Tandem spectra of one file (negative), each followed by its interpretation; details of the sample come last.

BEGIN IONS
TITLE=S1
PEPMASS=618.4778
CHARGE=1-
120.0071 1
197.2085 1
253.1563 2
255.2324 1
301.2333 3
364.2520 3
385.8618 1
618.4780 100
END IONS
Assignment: Tentative composition C34H68NO6S-. A better scan would help confirm this. Eluted at 7.0 min. CE 25.

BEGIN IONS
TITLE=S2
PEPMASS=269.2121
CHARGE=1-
86.9575 2
126.0213 3
225.2220 8 C15H29O- (loss of CO2)
269.2119 100 C16H29O3- (precursor)
END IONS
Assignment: Tentative composition C16H29O3-. Eluted at 7.0 min. CE 25.

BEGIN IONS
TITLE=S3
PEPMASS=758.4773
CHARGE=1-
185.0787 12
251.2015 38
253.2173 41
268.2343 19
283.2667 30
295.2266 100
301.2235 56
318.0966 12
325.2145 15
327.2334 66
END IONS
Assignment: Tentative composition C43H69NO8P-. Eluted at 7.0 min. CE 25.

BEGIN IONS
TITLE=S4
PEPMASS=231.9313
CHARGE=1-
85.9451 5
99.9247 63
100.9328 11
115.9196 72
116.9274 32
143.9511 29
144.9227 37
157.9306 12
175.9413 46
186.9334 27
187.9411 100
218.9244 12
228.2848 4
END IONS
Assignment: Likely inorganic or metal-containing ion. Eluted at 7.1 min. CE 25.

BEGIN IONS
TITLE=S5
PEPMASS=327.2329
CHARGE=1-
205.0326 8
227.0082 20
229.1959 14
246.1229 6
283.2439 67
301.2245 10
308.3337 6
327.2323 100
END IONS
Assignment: Tentative composition C22H31O2-. Possibly formed in the source. Eluted at 7.1 min. CE 25.

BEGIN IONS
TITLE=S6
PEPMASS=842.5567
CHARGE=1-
94.9123 7
168.0454 9 C11H6NO-
255.2327 34 C16H31O2-
271.2270 24 C16H31O3-
301.2266 41
303.2329 35 C20H31O2-
317.2556 8
319.2274 51 C20H31O3-
430.3811 9
480.3120 11
629.1435 7
782.5323 100 C43H77NO9P- (loss of C2H4O2)
END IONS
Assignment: Probably PC 36:4;O, C44H80NO9P, as [M+HCOO]-. Eluted at 7.1 min. CE 25.

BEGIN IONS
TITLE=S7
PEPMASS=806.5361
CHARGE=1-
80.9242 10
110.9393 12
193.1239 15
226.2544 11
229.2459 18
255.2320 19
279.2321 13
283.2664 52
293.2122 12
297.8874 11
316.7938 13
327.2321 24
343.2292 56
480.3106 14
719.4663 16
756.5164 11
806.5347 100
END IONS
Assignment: Tentative composition C45H77NO9P-. Eluted at 7.1 min. CE 25.

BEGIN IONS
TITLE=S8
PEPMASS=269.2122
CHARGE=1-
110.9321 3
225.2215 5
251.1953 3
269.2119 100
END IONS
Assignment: The ion is C16H29O3-. A better scan would help confirm this. Eluted at 7.2 min. CE 25.

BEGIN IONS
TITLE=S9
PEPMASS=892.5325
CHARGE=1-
112.9846 100 C2H2NaO4-
301.2165 5 C20H29O2-
892.5281 7 C46H80NNaO12P- (precursor)
END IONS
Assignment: Tentative composition C46H80NNaO12P-. Another ion of the same compound would help confirm this. Eluted at 7.2 min. CE 25.

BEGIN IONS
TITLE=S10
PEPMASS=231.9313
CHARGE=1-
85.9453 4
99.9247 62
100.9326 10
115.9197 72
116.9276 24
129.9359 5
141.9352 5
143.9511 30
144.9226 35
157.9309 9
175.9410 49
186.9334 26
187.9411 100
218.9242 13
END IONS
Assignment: Likely inorganic or metal-containing ion. Eluted at 7.2 min. CE 25.

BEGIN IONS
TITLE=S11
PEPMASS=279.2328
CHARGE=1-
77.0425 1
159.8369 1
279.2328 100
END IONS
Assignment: The ion is C18H31O2-. Possibly formed in the source. Eluted at 7.2 min. CE 25.

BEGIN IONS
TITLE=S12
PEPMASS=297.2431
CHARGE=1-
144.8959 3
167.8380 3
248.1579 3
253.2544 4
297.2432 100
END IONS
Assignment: Tentative composition C18H33O3-. Eluted at 7.2 min. CE 25.

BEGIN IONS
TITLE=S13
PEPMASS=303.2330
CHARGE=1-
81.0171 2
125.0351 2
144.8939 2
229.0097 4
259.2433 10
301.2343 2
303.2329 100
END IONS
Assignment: The ion is C20H31O2-. Possibly formed in the source. Eluted at 7.2 min. CE 25.

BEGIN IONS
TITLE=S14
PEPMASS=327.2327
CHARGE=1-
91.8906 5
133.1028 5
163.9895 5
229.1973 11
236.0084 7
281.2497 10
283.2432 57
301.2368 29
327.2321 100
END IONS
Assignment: The ion is C22H31O2-. Possibly formed in the source. Eluted at 7.2 min. CE 25.

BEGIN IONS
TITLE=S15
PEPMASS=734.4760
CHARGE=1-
110.9249 16
228.1580 29
251.2030 20
253.2162 43 C16H29O2-
267.7457 15
301.2164 100 C20H29O2-
303.2322 46 C20H31O2-
306.9113 16
603.4005 16
734.4673 23 C41H69NO8P- (precursor)
END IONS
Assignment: C41H69NO8P-; most likely C41H70NO8P as [M-H]-. No structure assigned. Likely class: Glycerophospholipids. Eluted at 7.2 min. CE 25.

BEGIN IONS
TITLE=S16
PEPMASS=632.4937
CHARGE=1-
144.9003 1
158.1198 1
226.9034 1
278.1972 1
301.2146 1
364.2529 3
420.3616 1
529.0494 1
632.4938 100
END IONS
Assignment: Tentative composition C35H70NO6S-. A better scan would help confirm this. Eluted at 7.2 min. CE 25.

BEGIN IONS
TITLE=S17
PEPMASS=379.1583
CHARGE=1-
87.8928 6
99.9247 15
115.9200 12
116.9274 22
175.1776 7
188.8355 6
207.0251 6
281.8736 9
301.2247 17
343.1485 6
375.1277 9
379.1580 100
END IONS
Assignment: Tentative composition C23H24ClN2O-. Eluted at 7.2 min. CE 25.

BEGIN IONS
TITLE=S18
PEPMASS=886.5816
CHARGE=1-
90.0810 10
114.0315 12 CH9NO3P-
121.0082 10
153.1273 17
168.0421 17 C4H11NO4P-
188.1098 10
273.2227 25 C19H29O-
283.2638 100 C18H35O2-
294.9206 12
317.2114 71 C20H29O3-
331.2258 17
380.2974 12
508.3451 22
581.7739 12
643.4926 11
826.5567 14
END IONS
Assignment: Probably PC 38:4;O2, C46H84NO10P, as [M+HCOO]-. Eluted at 7.3 min. CE 25.

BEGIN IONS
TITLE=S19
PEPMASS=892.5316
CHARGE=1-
112.9846 100 C2H2NaO4-
253.2166 7 C16H29O2-
279.2345 6
283.2421 5 C21H31-
301.2072 6
301.2437 7
327.2327 16 C22H31O2-
760.4913 12
892.5316 13 C46H80NNaO12P- (precursor)
END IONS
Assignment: Tentative composition C46H80NNaO12P-. Another ion of the same compound would help confirm this. Eluted at 7.3 min. CE 25.

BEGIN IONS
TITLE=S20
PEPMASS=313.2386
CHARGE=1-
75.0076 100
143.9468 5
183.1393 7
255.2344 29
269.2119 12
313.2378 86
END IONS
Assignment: C18H33O4-; most likely C18H34O4 as [M-H]-. No structure assigned. Eluted at 7.3 min. CE 25.

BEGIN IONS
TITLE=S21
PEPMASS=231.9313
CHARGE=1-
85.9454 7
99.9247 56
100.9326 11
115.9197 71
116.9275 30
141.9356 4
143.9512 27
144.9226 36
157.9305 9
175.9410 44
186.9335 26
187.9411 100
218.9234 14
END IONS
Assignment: Likely inorganic or metal-containing ion. Eluted at 7.3 min. CE 25.

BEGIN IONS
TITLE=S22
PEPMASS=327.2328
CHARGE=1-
75.0077 12
110.9459 6
229.1962 13 C17H25- (loss of C5H6O2)
281.2483 8
283.2428 69 C21H31- (loss of CO2)
327.2329 100 C22H31O2- (precursor)
END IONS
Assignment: Tentative composition C22H31O2-. Possibly formed in the source. Eluted at 7.3 min. CE 25.

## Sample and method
Organism or sample type: Mus musculus
MS platform: Thermo Q Exactive Plus Orbitrap
Preparation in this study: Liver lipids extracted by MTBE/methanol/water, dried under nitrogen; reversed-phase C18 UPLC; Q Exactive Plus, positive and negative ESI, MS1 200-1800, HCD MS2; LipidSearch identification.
This injection: material: liver; genotype: wild type; method: negative mode, reversed phase C18; treatment: 24 h fasting, no NAC; chromatography: Reversed phase; ACQUITY UPLC CSH C18 (100 x 2.1mm,1.7um)
Title: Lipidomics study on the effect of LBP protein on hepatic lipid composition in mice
